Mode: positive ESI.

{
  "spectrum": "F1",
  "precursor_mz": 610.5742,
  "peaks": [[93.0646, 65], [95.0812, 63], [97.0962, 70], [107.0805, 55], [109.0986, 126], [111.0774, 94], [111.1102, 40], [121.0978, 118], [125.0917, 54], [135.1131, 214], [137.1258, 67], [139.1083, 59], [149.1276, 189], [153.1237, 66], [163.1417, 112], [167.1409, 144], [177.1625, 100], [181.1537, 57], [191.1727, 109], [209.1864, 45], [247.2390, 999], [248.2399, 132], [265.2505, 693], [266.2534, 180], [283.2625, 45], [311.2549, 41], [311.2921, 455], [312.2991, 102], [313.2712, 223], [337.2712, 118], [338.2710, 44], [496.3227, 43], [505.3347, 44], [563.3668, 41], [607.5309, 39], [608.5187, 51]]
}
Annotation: Ion formula C38H76NO4+; adduct and structure open. Much of the strong signal is not assigned to this ion. Elutes at 10.7 min.

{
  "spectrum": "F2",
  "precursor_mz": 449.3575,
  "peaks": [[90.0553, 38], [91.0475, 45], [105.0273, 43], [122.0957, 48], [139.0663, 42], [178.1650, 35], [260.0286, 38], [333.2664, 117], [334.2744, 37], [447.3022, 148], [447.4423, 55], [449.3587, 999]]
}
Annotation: By mass alone: 122.0957 C8H12N+, 90.0553 C3H8NO2+. No formula scored well. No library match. Elutes at 10.8 min.

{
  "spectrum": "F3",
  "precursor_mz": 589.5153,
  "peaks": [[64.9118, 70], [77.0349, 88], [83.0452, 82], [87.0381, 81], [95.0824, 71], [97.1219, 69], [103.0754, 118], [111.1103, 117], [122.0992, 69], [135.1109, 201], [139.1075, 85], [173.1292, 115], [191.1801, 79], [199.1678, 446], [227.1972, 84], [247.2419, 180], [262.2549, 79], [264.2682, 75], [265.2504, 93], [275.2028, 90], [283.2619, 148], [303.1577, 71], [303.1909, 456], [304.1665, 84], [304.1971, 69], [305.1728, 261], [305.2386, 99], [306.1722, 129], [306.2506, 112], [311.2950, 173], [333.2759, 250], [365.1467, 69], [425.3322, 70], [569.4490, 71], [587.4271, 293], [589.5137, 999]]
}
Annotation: By mass alone: 103.0754 C5H11O2+. No formula scored well. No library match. Elutes at 10.8 min.

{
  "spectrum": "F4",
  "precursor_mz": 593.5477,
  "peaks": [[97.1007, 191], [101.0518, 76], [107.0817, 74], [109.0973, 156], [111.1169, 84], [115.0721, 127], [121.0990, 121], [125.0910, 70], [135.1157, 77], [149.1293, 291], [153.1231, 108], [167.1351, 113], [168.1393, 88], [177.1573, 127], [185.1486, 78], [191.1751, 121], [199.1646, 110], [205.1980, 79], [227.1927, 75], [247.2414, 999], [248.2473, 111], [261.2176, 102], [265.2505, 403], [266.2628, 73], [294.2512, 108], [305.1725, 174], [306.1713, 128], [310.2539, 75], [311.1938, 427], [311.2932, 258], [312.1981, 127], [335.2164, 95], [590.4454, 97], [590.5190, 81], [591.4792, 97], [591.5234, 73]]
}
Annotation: Ion formula probably C38H73O4+. Elutes at 11.0 min.

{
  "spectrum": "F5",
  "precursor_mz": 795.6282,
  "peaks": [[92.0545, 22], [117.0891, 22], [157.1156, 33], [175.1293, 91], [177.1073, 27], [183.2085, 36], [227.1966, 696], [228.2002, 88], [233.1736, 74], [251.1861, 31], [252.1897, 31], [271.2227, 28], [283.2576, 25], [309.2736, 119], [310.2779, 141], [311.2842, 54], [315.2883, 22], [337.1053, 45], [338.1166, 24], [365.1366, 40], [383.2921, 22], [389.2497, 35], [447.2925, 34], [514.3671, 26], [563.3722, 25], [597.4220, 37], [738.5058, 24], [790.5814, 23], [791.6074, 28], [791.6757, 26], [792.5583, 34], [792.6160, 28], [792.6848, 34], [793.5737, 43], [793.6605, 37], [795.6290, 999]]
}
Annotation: Ion formula probably C45H88NaO9+. Another ion of the same compound would help confirm this. Elutes at 11.0 min.

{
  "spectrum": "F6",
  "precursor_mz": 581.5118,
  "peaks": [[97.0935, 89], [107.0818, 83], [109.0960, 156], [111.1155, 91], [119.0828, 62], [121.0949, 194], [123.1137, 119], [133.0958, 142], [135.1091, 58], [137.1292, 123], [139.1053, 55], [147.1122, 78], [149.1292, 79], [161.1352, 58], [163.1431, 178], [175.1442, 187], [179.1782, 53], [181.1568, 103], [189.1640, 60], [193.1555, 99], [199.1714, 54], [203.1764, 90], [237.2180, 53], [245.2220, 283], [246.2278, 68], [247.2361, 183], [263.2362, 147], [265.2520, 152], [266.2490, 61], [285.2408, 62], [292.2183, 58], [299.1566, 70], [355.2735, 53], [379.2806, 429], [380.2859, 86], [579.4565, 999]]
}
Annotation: Ion formula probably C36H69O5+. Much of the strong signal is not assigned to this ion. Elutes at 11.0 min.

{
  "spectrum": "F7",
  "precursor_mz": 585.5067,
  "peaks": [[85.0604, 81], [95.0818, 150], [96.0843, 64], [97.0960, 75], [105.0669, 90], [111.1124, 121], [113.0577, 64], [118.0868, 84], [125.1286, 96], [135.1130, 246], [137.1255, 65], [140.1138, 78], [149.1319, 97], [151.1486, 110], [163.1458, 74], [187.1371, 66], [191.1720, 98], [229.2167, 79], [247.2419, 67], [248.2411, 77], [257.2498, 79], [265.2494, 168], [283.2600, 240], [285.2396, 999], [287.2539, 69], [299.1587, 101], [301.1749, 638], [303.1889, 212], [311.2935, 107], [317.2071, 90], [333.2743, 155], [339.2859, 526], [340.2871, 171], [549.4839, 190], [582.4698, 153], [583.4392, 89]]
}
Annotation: Losses from the precursor: 2 H2O to 549.4839. By mass alone: 149.1319 C11H17+. No formula scored well. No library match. Elutes at 11.2 min.

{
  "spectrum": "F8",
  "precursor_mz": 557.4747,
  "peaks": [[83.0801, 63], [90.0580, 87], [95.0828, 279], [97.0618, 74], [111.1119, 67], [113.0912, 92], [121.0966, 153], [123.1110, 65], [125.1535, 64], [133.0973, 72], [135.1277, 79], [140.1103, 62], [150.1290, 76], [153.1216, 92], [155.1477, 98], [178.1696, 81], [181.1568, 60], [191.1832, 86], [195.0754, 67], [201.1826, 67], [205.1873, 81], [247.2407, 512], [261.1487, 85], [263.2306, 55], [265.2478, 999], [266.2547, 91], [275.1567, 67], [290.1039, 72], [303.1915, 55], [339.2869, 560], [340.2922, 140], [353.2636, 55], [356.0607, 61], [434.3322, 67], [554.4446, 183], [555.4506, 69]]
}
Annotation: By mass alone: 121.0966 C4H13N2O2+. No formula scored well. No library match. Elutes at 11.2 min.

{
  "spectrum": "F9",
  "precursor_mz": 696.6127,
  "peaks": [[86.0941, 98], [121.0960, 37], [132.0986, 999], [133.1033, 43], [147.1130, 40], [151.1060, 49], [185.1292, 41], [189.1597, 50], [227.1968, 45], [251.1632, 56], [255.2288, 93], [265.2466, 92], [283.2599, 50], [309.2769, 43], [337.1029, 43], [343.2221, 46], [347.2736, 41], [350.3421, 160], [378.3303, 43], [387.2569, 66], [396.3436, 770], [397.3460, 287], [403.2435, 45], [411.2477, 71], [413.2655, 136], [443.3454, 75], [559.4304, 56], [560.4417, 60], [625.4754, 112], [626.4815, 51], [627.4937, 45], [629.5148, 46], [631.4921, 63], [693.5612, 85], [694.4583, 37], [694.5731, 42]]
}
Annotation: Ion formula probably C42H82NO6+. Elutes at 11.4 min.

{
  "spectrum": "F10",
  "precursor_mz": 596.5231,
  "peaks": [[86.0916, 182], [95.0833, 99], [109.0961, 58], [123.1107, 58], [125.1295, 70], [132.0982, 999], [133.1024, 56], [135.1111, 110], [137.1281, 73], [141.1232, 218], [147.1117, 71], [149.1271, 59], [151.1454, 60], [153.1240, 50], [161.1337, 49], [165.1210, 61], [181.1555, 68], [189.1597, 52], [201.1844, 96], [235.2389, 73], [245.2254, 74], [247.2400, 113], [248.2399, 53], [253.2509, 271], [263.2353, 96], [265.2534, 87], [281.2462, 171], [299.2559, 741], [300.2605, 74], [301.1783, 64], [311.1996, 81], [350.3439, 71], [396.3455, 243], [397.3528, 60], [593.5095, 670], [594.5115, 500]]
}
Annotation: Ion formula probably C36H70NO5+. Elutes at 11.4 min.

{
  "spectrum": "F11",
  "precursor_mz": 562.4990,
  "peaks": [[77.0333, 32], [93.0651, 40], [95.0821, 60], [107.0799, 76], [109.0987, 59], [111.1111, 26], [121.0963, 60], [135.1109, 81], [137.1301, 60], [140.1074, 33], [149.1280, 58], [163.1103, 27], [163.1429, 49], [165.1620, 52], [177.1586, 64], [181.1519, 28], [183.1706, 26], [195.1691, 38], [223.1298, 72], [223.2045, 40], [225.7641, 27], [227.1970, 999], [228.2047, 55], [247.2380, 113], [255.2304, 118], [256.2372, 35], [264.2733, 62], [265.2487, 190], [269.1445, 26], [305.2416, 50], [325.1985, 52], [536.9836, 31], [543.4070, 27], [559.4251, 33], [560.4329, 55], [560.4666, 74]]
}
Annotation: By mass alone: 149.1280 C6H17N2O2+, 121.0963 C4H13N2O2+. No formula scored well. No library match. Elutes at 11.5 min.

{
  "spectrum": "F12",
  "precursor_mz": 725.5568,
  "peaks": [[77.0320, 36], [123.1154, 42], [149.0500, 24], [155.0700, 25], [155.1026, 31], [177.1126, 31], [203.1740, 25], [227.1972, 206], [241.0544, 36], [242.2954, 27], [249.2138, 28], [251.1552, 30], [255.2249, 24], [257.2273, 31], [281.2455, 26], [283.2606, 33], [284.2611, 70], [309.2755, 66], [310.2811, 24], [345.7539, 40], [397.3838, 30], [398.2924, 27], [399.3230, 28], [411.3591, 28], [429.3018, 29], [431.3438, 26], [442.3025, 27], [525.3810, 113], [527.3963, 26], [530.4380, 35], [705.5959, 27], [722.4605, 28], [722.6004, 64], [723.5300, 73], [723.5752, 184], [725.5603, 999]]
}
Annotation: By mass alone: 155.0700 C8H11O3+. No formula scored well. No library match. Elutes at 11.6 min.

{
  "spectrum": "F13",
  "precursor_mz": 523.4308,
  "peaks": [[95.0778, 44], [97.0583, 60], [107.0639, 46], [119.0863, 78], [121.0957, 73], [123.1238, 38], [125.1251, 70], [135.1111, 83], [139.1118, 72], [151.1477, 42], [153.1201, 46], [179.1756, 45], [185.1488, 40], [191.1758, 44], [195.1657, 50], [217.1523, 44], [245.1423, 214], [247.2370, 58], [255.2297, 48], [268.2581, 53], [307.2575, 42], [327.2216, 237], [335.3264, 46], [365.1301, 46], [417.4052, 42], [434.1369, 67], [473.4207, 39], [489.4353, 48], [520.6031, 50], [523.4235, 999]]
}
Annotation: By mass alone: 151.1477 C11H19+, 139.1118 C9H15O+. No formula scored well. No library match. Elutes at 11.7 min.

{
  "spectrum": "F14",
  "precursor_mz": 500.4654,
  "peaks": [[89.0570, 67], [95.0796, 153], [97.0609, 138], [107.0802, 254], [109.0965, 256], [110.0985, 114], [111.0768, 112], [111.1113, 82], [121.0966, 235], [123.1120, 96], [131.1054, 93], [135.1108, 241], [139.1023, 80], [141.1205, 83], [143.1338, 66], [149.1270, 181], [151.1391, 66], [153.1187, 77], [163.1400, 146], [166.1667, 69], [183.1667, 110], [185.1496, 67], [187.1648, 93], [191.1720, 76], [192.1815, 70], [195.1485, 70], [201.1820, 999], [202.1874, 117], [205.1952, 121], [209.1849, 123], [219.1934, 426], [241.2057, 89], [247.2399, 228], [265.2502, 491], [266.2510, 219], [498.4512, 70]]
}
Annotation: Ion formula probably C30H62NO4+. Much of the strong signal is not assigned to this ion. Elutes at 11.7 min.

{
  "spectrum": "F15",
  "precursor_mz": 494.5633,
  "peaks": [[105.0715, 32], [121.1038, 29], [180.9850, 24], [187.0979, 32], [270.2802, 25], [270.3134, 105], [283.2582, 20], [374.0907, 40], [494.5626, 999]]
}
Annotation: Ion formula probably C34H72N+. Elutes at 11.7 min.

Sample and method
Organism: Homo sapiens
Mass spectrometer: maXis
Study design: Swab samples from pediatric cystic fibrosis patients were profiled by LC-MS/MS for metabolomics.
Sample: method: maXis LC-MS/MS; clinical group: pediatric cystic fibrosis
Title: Pediatric CF samples
Tags: Cystic fibrosis, pediatric
